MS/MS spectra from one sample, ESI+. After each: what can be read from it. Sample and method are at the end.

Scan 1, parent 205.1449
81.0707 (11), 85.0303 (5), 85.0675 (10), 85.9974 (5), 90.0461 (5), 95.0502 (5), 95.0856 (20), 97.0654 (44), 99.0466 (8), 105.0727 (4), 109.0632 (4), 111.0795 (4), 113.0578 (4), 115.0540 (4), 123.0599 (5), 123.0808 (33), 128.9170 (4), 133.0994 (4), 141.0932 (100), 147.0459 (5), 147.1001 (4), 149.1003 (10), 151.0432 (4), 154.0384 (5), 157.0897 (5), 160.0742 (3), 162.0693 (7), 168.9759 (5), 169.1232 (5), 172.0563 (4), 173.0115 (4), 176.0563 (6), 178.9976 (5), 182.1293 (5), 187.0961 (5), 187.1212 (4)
Ion C10H21O4+, likely [M+H]+ of C10H20O4; structure open. This scan alone may not settle the call. Confidence 0.90. Retention 172 s.
Peak formulas, by exact mass: 81.0707 = C6H9+ | 95.0502 = C6H7O+ | 95.0856 = C7H11+ | 97.0654 = C6H9O+ | 123.0808 = C8H11O+ (loss of C2H10O3) | 169.1232 = C10H17O2+ (loss of 2 H2O)

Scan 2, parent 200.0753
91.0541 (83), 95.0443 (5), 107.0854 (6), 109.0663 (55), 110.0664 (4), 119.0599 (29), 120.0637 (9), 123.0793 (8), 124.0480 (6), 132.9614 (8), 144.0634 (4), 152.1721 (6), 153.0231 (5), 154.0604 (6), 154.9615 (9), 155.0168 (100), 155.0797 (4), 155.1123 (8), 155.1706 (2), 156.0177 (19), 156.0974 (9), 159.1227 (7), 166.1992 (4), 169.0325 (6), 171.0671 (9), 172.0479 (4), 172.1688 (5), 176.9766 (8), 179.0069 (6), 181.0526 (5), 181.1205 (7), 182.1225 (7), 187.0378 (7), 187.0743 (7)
Ion formula C9H14NO2S+; adduct and structure open. Class: Benzene and substituted derivatives. This scan alone may not settle the call. Confidence 0.96. Retention 205 s.
Peak formulas, by exact mass: 91.0541 = C7H7+ | 107.0854 = C8H11+ (loss of CH3NO2S) | 155.0168 = C7H7O2S+ (loss of C2H7N) | 169.0325 = C8H9O2S+ (loss of CH5N)

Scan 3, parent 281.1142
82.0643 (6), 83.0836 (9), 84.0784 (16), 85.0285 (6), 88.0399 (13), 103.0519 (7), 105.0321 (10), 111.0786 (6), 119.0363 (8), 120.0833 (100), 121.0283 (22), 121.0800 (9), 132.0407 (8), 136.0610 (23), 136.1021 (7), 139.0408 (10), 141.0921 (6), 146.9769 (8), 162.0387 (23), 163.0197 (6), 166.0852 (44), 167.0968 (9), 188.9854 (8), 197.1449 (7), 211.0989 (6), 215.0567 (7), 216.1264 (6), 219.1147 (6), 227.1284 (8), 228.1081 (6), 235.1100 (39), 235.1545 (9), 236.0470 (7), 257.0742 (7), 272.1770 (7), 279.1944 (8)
Best ion formula, uncertain: C13H17N2O5+. Retention 154 s.

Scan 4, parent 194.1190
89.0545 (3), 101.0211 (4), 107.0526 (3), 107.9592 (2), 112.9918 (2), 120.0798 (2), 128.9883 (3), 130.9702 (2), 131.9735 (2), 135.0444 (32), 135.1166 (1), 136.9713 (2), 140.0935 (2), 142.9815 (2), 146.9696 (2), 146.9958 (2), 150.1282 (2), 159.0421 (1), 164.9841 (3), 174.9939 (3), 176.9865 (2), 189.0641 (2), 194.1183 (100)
Ion formula C11H16NO2+; adduct and structure open. This scan alone may not settle the call. Confidence 0.96. Retention 147 s.
Peak formulas, by exact mass: 135.0444 = C8H7O2+ (loss of C3H9N) | 135.1166 = C10H15+ (loss of CHNO2) | 150.1282 = C10H16N+ (loss of CO2) | 194.1183 = precursor

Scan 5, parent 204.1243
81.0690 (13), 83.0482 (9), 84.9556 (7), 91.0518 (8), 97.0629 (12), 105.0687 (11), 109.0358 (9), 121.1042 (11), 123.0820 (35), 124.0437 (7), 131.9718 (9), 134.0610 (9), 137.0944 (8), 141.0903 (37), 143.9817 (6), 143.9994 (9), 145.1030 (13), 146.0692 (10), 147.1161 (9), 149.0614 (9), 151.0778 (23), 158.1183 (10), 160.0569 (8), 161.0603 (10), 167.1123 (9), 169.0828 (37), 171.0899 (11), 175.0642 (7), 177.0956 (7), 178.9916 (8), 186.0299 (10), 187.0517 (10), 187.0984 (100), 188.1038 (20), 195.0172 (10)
Ion formula C9H18NO4+; adduct and structure open. This scan alone may not settle the call. Retention 169 s.

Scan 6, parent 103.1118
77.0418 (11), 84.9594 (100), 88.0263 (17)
Ion formula C6H15O+; adduct and structure open. Some main peaks are unassigned, so the spectrum may be mixed. Retention 96 s.

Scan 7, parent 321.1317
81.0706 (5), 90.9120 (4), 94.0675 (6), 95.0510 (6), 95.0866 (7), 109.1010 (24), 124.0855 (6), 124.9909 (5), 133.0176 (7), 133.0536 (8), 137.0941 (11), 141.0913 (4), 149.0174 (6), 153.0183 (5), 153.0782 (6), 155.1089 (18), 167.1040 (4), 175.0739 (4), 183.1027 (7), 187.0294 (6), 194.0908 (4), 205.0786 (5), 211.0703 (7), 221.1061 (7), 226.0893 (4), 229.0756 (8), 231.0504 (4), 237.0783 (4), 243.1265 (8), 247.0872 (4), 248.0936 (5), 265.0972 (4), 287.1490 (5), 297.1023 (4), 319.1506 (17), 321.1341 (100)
Best ion formula, uncertain: C15H22NaO6+. Retention 192 s.

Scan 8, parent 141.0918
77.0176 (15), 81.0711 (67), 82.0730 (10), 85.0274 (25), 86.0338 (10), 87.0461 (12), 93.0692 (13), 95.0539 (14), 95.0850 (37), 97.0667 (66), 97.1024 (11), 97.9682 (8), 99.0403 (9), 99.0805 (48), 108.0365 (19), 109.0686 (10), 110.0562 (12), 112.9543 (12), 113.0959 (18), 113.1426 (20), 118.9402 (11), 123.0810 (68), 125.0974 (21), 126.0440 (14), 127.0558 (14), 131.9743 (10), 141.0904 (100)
Ion C8H13O2+, likely [M+H]+ of C8H12O2; structure open. Retention 159 s.

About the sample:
Sample origin: Homo sapiens
Acquired on: maXis
Study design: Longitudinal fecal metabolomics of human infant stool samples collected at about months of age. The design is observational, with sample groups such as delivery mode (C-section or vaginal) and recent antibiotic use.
Treatment: antibiotic use within <1 month
Material: stool
Extract: 90% EtOH
Clinical group: vaginal birth
Project: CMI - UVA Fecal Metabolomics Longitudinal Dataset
